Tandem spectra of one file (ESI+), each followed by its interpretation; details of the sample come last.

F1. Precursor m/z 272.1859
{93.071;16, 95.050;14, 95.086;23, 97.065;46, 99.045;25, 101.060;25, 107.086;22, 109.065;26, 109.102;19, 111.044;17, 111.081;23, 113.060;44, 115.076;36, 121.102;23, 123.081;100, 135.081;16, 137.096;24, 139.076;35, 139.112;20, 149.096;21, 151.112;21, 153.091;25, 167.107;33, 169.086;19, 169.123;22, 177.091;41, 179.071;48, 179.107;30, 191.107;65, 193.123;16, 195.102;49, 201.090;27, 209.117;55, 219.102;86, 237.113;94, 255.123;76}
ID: Tentative composition C14H26NO4+. The call may need more than this one scan. Estimated probability 0.60. Retention time: 9.3 min.
Peak formulas, by exact mass: 209.117 = C12H17O3+; 195.102 = C11H15O3+; 193.123 = C12H17O2+; 191.107 = C12H15O2+; 179.107 = C11H15O2+; 177.091 = C11H13O2+; 169.123 = C10H17O2+; 169.086 = C9H13O3+; 167.107 = C10H15O2+; 153.091 = C9H13O2+; 151.112 = C10H15O+; 149.096 = C10H13O+; 139.112 = C9H15O+; 139.076 = C8H11O2+; 137.096 = C9H13O+; 135.081 = C9H11O+; 123.081 = C8H11O+; 121.102 = C9H13+; 115.076 = C6H11O2+; 113.060 = C6H9O2+; 111.081 = C7H11O+; 111.044 = C6H7O2+; 109.102 = C8H13+; 109.065 = C7H9O+; 107.086 = C8H11+; 101.060 = C5H9O2+; 99.045 = C5H7O2+; 97.065 = C6H9O+; 95.086 = C7H11+; 95.050 = C6H7O+; 93.071 = C7H9+

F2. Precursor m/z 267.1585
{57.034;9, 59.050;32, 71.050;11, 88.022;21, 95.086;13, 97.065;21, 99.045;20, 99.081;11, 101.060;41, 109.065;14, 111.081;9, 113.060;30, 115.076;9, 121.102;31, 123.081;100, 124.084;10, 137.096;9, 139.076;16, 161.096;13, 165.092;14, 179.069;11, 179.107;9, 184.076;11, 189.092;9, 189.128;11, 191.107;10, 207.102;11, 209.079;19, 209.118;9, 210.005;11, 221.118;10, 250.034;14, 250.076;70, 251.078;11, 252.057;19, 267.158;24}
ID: Tentative composition C15H23O4+. Estimated probability 0.58. Retention time: 9.3 min.
Peak formulas, by exact mass: 267.158 = C15H23O4+ (precursor); 221.118 = C13H17O3+; 209.118 = C12H17O3+; 191.107 = C12H15O2+; 189.128 = C13H17O+; 189.092 = C12H13O2+; 179.107 = C11H15O2+; 165.092 = C10H13O2+; 161.096 = C11H13O+; 139.076 = C8H11O2+; 137.096 = C9H13O+; 123.081 = C8H11O+; 121.102 = C9H13+; 115.076 = C6H11O2+; 113.060 = C6H9O2+; 111.081 = C7H11O+; 109.065 = C7H9O+; 101.060 = C5H9O2+; 99.081 = C6H11O+; 99.045 = C5H7O2+; 97.065 = C6H9O+; 95.086 = C7H11+; 71.050 = C4H7O+; 59.050 = C3H7O+; 57.034 = C3H5O+

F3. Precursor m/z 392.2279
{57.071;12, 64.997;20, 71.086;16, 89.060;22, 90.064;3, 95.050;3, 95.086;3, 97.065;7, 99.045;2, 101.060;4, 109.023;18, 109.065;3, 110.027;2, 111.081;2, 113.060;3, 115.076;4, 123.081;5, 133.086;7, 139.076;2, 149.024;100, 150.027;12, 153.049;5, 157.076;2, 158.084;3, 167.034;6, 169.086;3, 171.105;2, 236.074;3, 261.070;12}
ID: Tentative composition C18H34NO8+. Estimated probability 0.54. Retention time: 9.3 min.
Peak formulas, by exact mass: 167.034 = C8H7O4+; 149.024 = C8H5O3+; 133.086 = C6H13O3+; 123.081 = C8H11O+; 115.076 = C6H11O2+; 101.060 = C5H9O2+; 97.065 = C6H9O+; 89.060 = C4H9O2+; 71.086 = C5H11+; 57.071 = C4H9+

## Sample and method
Source given for the study: environmental samples
Method: amino acid targeted analysis
Material: fracking fluid
Data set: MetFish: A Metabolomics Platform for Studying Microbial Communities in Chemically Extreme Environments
